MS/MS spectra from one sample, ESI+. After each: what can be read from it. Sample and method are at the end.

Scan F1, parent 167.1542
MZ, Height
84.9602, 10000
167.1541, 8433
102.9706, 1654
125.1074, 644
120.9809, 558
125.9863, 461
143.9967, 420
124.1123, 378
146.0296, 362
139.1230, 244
Tentative composition C10H19N2+. This spectrum alone may not be enough to confirm it. Some main peaks are unassigned, so the spectrum may be mixed. Observed at 3.4 min.

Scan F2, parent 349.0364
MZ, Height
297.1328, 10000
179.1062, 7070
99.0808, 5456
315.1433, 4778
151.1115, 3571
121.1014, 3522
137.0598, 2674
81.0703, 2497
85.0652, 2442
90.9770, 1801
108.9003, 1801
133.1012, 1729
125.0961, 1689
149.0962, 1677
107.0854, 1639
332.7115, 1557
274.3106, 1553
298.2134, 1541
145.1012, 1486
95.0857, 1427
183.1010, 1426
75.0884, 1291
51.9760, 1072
Ion formula C12H14KN4O4S+; adduct and structure open. Likely class: Benzene and substituted derivatives. This ion alone may not settle the call. Estimated probability 0.98. Observed at 3.4 min.

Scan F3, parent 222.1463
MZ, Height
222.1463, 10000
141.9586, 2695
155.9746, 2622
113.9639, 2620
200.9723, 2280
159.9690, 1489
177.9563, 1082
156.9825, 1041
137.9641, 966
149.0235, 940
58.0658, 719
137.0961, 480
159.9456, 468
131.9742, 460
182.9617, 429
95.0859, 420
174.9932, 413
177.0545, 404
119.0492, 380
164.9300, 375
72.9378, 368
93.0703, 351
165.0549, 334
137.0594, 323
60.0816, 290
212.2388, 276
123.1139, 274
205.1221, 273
Ion formula C11H21NNaO2+; adduct and structure open. This ion alone may not settle the call. Some main peaks are unassigned, so the spectrum may be mixed. Observed at 3.4 min.

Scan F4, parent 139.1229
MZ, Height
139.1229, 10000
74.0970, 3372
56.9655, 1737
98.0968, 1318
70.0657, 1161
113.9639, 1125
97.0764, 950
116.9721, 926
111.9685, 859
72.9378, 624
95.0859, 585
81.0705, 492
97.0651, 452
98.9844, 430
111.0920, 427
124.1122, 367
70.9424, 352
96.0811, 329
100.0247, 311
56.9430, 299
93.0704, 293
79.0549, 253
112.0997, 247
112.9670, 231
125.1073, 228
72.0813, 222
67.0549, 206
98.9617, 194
Tentative composition C8H15N2+. This spectrum alone may not be enough to confirm it. Estimated probability 0.73. Observed at 3.4 min.

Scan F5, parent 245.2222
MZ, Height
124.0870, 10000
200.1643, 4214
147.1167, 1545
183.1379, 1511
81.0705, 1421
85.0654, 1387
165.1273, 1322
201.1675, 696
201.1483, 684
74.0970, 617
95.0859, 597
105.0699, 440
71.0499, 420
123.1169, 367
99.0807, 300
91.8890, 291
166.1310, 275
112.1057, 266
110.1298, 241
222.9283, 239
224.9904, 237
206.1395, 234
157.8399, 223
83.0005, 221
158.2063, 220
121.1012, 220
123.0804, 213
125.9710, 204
Precursor loses C2H7N to 200.1643. Fragments with one fitting formula: 85.0654 C5H9O+. Observed at 3.5 min.

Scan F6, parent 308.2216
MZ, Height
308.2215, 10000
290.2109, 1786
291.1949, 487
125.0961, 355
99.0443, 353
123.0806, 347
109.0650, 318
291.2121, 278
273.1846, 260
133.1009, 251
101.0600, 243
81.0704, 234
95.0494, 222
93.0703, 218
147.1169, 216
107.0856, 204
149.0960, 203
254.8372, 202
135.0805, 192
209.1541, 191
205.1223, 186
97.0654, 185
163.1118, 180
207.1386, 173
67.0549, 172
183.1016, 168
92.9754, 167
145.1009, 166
Ion formula C18H30NO3+; adduct and structure open. Estimated probability 1.00. Observed at 3.5 min.

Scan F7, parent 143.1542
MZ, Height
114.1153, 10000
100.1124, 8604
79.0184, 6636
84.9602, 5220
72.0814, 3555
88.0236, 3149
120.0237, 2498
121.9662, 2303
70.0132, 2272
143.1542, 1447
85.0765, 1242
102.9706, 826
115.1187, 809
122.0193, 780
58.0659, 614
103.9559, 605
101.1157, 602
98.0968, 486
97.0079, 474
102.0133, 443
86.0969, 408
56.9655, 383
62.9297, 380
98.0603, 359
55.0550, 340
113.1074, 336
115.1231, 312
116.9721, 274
C8H19N2+; most likely C8H18N2 as [M+H]+. No structure assigned. Estimated probability 0.81. Observed at 3.5 min.

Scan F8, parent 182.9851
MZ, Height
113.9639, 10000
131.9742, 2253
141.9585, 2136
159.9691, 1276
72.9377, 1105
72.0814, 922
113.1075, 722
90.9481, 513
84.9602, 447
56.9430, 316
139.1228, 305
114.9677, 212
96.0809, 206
Reads as inorganic or metal-containing ion. Estimated probability 0.80. Observed at 3.5 min.

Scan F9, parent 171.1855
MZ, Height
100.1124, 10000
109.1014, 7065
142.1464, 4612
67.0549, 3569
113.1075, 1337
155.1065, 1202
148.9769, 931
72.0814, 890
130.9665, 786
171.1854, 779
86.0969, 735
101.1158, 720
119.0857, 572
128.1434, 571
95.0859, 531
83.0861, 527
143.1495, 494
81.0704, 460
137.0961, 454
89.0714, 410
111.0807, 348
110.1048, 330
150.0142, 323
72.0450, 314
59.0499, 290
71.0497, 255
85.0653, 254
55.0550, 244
C10H23N2+; most likely C10H22N2 as [M+H]+. No structure assigned. Estimated probability 0.85. Observed at 3.5 min.

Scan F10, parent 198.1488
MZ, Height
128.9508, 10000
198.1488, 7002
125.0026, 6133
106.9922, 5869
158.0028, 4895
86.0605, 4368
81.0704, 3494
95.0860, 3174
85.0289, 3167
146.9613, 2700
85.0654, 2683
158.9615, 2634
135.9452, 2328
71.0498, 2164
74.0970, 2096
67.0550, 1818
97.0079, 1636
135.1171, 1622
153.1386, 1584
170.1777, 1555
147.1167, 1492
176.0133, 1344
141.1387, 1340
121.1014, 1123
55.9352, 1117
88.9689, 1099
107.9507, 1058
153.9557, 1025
Ion formula C11H20NO2+; adduct and structure open. This scan alone may not settle the call. Some main peaks are unassigned, so the spectrum may be mixed. Observed at 3.5 min.

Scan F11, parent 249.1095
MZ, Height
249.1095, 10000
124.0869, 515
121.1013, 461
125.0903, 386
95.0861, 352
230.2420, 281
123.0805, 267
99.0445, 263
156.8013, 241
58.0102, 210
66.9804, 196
Tentative composition C12H18NaO4+. This scan alone may not settle the call. Estimated probability 0.72. Observed at 3.6 min.
Possible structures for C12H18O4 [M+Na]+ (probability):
- diethyl (1S,2S)-4-methylidenecyclopentane-1,2-dicarboxylate, C=C1CC(C(=O)OCC)C(C(=O)OCC)C1, p=8%
- COC(=O)C=C1CCCCC1(C)C(=O)OC, p=3%
- not listed, p=89%

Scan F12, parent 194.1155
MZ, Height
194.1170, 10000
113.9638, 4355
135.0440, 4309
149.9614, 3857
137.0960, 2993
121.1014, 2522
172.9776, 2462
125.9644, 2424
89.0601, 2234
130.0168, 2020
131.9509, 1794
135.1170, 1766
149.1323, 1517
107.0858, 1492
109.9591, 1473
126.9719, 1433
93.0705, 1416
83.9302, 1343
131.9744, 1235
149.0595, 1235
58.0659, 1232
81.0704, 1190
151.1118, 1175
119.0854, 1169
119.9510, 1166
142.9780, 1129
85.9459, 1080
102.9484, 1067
Reads as inorganic or metal-containing ion. This scan alone may not settle the call. Estimated probability 0.78. Observed at 3.6 min.

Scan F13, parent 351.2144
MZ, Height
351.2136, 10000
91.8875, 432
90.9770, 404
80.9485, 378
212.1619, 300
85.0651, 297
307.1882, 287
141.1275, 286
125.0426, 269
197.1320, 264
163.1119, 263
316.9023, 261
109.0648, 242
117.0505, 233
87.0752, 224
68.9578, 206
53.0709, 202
Tentative composition C18H32NaO5+. This ion alone may not settle the call. Observed at 3.6 min.

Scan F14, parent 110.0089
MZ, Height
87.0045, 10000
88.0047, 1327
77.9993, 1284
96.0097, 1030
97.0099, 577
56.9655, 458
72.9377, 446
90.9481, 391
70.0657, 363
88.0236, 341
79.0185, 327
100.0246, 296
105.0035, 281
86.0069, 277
Probably not a sample metabolite as such: magnesium adduct ion, MgC3H4NO2+. Estimated probability 0.94. Observed at 3.6 min.

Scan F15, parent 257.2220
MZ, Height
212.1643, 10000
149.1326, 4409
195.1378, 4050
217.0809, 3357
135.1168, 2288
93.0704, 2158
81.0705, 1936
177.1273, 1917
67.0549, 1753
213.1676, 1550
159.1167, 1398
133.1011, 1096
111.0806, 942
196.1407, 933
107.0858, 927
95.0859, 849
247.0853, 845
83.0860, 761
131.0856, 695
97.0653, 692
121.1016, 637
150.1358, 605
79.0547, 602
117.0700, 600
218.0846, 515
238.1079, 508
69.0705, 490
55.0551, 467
Tentative composition C14H29N2O2+. This ion alone may not settle the call. Estimated probability 0.81. Observed at 3.6 min.

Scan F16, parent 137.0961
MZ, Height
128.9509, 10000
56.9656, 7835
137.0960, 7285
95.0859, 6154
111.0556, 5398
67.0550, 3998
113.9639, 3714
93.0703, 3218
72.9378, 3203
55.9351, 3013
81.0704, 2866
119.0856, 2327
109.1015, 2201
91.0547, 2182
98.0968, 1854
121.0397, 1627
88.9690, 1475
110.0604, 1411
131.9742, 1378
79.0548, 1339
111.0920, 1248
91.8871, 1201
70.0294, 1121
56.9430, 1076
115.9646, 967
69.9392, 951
C9H13O+; most likely C9H12O as [M+H]+. No structure assigned. Observed at 3.6 min.

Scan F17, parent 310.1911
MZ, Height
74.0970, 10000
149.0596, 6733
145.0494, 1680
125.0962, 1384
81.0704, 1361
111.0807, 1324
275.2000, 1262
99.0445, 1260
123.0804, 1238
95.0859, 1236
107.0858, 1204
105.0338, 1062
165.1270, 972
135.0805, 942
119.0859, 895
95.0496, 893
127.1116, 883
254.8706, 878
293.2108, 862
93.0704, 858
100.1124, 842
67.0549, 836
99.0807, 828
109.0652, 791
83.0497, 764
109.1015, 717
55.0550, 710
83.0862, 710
Fragments with one fitting formula: 125.0962 C8H13O+, 123.0804 C8H11O+, 111.0807 C7H11O+, 99.0445 C5H7O2+, 81.0704 C6H9+. Observed at 3.7 min.

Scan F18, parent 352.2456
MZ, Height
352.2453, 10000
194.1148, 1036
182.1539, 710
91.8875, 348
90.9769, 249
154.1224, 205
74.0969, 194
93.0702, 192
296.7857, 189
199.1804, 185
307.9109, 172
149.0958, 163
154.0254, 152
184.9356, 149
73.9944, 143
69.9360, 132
Tentative composition C18H35NNaO4+. This ion alone may not settle the call. Estimated probability 0.57. Observed at 3.7 min.

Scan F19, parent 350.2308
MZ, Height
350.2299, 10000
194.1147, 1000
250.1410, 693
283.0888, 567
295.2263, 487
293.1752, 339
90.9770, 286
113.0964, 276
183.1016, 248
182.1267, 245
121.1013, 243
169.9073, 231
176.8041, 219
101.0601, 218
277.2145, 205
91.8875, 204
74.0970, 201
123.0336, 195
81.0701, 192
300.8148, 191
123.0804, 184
Tentative composition C18H33NNaO4+. This scan alone may not settle the call. Estimated probability 0.83. Observed at 3.7 min.

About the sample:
Organism: Homo sapiens
Mass spectrometer: Q Exactive
Study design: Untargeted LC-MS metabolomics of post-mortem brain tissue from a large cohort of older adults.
Sample metadata: material: brain tissue
Dataset: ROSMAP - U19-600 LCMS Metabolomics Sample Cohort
